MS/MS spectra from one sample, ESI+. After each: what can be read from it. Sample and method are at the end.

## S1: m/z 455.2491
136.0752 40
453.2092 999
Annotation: Ion formula probably C20H39O11+. This scan alone may not settle the call. Much of the strong signal is not assigned to this ion. RT 200 s.

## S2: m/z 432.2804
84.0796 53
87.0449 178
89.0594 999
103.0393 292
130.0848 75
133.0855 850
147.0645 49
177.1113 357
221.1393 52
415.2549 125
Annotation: [M+NH4]+ of C18H38O10, probably Nonaethylene glycol, OCCOCCOCCOCCOCCOCCOCCOCCOCCO. RT 201 s.
Chance of each structure for C18H38O10 [M+NH4]+: Nonaethylene glycol, OCCOCCOCCOCCOCCOCCOCCOCCOCCO: 0.83; something else: 0.17
Peak formulas, by exact mass: m/z 87.0449 C4H7O2+; m/z 89.0594 C4H9O2+ from *CCOCCO; m/z 103.0393 C4H7O3+; m/z 133.0855 C6H13O3+ from *CCOCCOCCO; m/z 147.0645 C6H11O4+; m/z 177.1113 C8H17O4+ from *CCOCCOCCOCCO; m/z 221.1393 C10H21O5+ from *CCOCCOCCOCCOCCO; m/z 415.2549 C18H39O10+ loss of NH3

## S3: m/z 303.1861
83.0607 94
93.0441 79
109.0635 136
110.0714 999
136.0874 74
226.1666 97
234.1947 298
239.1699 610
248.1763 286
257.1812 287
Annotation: Losses from the precursor: CH2O2 to 257.1812, CH2O2 + H2O to 239.1699. By mass alone: 83.0607 C4H7N2+. RT 203 s.

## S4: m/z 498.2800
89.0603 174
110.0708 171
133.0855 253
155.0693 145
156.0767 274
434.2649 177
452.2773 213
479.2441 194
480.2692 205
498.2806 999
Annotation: Losses from the precursor: H2O to 480.2692, CH2O2 to 452.2773, CH2O2 + H2O to 434.2649. By mass alone: 89.0603 C4H9O2+. Ranked ion formulas (unconfirmed): C24H40N3O8+, score 0.44; C27H41NNaO6+, score 0.09. RT 205 s.

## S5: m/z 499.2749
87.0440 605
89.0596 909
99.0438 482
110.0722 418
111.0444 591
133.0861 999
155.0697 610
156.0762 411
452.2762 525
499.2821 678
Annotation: C22H43O12+; most likely C22H42O12 as [M+H]+. No structure assigned. RT 206 s.
Chance of each structure for C22H42O12 [M+H]+: OCCOCCOCCOCCOC1COC2C(OCCOCCOCCOCCO)COC12: 0.23; O=C(CCCCC(=O)OCCOCCOCCOCCO)OCCOCCOCCOCCO: 0.22; something else: 0.55
Peak formulas, by exact mass: m/z 87.0440 C4H7O2+; m/z 89.0596 C4H9O2+; m/z 99.0438 C5H7O2+; m/z 111.0444 C6H7O2+; m/z 133.0861 C6H13O3+; m/z 155.0697 C8H11O3+

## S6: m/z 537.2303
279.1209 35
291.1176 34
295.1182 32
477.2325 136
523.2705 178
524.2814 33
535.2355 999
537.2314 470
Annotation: Ion formula probably C22H42KO12+. Another ion of the same compound would help confirm this. Much of the strong signal is not assigned to this ion. RT 206 s.

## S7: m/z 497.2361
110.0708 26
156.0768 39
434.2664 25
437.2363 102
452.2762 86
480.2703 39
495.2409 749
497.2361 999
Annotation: The ion is C20H42KO11+. Another ion of the same compound would help confirm this. RT 208 s.

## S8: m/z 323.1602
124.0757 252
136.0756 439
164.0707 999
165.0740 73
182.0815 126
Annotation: Ion formula probably C16H23N2O5+. RT 211 s.
Peak formulas, by exact mass: m/z 124.0757 C7H10NO+; m/z 136.0756 C8H10NO+; m/z 164.0707 C9H10NO2+; m/z 182.0815 C9H12NO3+

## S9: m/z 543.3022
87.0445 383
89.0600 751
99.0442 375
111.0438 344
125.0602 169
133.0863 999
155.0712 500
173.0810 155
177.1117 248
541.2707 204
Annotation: C24H47O13+; most likely C24H46O13 as [M+H]+. No structure assigned. RT 212 s.
Peak formulas, by exact mass: m/z 87.0445 C4H7O2+; m/z 89.0600 C4H9O2+; m/z 99.0442 C5H7O2+; m/z 111.0438 C6H7O2+; m/z 125.0602 C7H9O2+; m/z 133.0863 C6H13O3+; m/z 155.0712 C8H11O3+; m/z 173.0810 C8H13O4+; m/z 177.1117 C8H17O4+

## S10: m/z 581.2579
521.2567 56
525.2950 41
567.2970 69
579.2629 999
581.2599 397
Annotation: Ion formula probably C24H46KO13+. Another ion of the same compound would help confirm this. Much of the strong signal is not assigned to this ion. RT 213 s.

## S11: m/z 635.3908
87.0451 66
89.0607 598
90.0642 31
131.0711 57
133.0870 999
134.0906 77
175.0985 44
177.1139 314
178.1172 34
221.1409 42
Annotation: [M+H]+ of C28H58O15, probably HO-PEG14-OH, OCCOCCOCCOCCOCCOCCOCCOCCOCCOCCOCCOCCOCCOCCO. Class: Organooxygen compounds. RT 229 s.
Chance of each structure for C28H58O15 [M+H]+: HO-PEG14-OH, OCCOCCOCCOCCOCCOCCOCCOCCOCCOCCOCCOCCOCCOCCO: 0.81; something else: 0.19
Peak formulas, by exact mass: m/z 87.0451 C4H7O2+; m/z 89.0607 C4H9O2+ from *CCOCCO; m/z 131.0711 C6H11O3+; m/z 133.0870 C6H13O3+ from *CCOCCOCCO

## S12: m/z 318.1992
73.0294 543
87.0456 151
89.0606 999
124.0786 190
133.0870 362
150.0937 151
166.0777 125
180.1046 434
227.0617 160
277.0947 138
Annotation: By mass alone: 89.0606 C4H9O2+, 87.0456 C4H7O2+, 73.0294 C3H5O2+. RT 230 s.

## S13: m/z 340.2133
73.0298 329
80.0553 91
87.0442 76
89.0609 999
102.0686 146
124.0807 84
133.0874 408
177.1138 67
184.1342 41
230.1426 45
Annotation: By mass alone: 89.0609 C4H9O2+, 87.0442 C4H7O2+, 73.0298 C3H5O2+. Ranked ion formulas (unconfirmed): C18H30NO5+, score 0.46. RT 234 s.

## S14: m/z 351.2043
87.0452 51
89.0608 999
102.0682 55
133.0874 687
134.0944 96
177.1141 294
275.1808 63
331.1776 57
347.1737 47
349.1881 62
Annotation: By mass alone: 89.0608 C4H9O2+, 87.0452 C4H7O2+. RT 234 s.

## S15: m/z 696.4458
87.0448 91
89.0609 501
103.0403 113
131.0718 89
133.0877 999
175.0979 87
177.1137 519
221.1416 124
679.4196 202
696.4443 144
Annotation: Losses from the precursor: NH3 to 679.4196. By mass alone: 89.0609 C4H9O2+, 87.0448 C4H7O2+. Ranked ion formulas (unconfirmed): C36H62N3O10+, score 0.09. RT 235 s.

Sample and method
Source: Homo sapiens
Instrument: maXis
Preparation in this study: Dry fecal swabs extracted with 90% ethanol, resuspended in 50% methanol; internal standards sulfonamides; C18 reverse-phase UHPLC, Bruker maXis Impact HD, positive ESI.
This injection: material: feces (swab extract); extract: 90% ethanol, resuspended in 50% methanol; method: C18 RP-UHPLC, positive ESI, Bruker maXis Impact HD
Data set: feeding study
Keywords: human, fecal, swab wash test
